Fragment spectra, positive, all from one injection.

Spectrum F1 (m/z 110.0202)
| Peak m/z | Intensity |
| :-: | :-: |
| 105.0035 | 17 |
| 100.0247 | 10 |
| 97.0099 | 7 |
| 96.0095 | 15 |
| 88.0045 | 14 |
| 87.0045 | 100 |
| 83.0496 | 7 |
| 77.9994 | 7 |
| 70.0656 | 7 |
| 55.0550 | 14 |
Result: Likely magnesium adduct ion: MgC2H4N3O+. Confidence 0.91. Retention 3.2 min.

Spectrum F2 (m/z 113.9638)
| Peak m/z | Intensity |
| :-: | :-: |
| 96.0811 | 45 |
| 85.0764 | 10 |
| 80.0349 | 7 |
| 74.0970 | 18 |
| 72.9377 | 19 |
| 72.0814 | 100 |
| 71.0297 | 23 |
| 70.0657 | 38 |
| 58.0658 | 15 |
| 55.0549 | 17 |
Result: No confident match or formula. Retention 3.3 min.

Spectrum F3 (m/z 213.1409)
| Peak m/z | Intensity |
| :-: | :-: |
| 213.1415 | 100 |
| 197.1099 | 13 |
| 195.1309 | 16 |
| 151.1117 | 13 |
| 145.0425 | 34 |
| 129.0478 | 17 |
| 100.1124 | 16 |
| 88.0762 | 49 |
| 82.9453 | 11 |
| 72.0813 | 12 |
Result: Neutral losses: H2O to 195.1309. Small ions: 100.1124 C6H14N+. Retention 3.3 min.

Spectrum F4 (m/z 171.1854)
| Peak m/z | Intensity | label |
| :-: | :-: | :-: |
| 171.1853 | 10 | precursor |
| 148.9768 | 6 |  |
| 142.1463 | 55 |  |
| 130.9663 | 5 |  |
| 128.1433 | 8 | C8H18N+ |
| 113.1075 | 12 | C6H13N2+ |
| 101.1157 | 7 |  |
| 100.1124 | 100 | C6H14N+ |
| 89.0713 | 8 |  |
| 72.0814 | 8 | C4H10N+ |
Result: Ion C10H23N2+, likely [M+H]+ of C10H22N2; structure open. Confidence 0.89. Retention 3.3 min.
Structure candidates for C10H22N2 [M+H]+, most likely first: N,N,N',N'-tetraethylethene-1,2-diamine, CCN(C=CN(CC)CC)CC 17% | other 83%

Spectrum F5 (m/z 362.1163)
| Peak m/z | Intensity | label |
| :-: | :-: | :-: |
| 362.1161 | 69 | precursor |
| 298.1544 | 33 | C17H20N3O2+ |
| 214.0530 | 15 | C9H12NO3S+ (*S(=O)(=O)Cc1ncc(C)c(OC)c1C) |
| 195.0220 | 21 |  |
| 168.1017 | 100 | C9H14NO2+ |
| 158.9638 | 24 |  |
| 151.0991 | 14 | C9H13NO+• |
| 149.0708 | 44 | C8H9N2O+ (*c1nc2ccc(OC)cc2[nH]1) |
| 120.0809 | 24 | C8H10N+ |
| 90.9770 | 49 |  |
Result: Likely Omeprazole sulfone, COc1ccc2nc(S(=O)(=O)Cc3ncc(C)c(OC)c3C)[nH]c2c1 (C17H19N3O4S, [M+H]+). Confidence 0.84. Retention 3.3 min.
Structure candidates for C17H19N3O4S [M+H]+, most likely first: Omeprazole sulfone, COc1ccc2nc(S(=O)(=O)Cc3ncc(C)c(OC)c3C)[nH]c2c1 84% | COc1ccc2[nH]c(S(=O)Cc3ncc(C)c(OC)c3C)nc2c1O 4% | other 12%

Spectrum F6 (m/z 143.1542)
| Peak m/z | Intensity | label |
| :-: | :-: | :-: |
| 143.1541 | 19 | precursor |
| 121.9662 | 30 |  |
| 120.0236 | 22 |  |
| 115.1186 | 8 |  |
| 114.1153 | 97 |  |
| 102.9704 | 13 |  |
| 100.1124 | 100 | C6H14N+ |
| 85.0765 | 11 | C4H9N2+ |
| 84.9601 | 77 |  |
| 72.0814 | 34 | C4H10N+ |
Result: Ion C8H19N2+, likely [M+H]+ of C8H18N2; structure open. Confidence 0.74. Retention 3.3 min.

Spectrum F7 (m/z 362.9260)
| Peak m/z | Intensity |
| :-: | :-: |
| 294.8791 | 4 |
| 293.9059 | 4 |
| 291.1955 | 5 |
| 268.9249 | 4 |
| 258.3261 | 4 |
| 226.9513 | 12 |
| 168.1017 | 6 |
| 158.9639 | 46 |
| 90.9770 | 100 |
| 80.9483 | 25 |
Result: Likely inorganic or metal-containing ion. Confidence 0.80. Retention 3.3 min.

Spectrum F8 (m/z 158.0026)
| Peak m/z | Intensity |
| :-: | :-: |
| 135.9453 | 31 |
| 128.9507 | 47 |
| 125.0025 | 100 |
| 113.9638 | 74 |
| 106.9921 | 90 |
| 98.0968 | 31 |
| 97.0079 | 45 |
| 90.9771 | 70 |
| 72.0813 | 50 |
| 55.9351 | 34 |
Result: Unassigned. Retention 3.3 min.

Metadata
Source: Homo sapiens
Instrument: Q Exactive
Material: blood plasma
Study: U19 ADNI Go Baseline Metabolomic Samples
Tags: plasma
MassIVE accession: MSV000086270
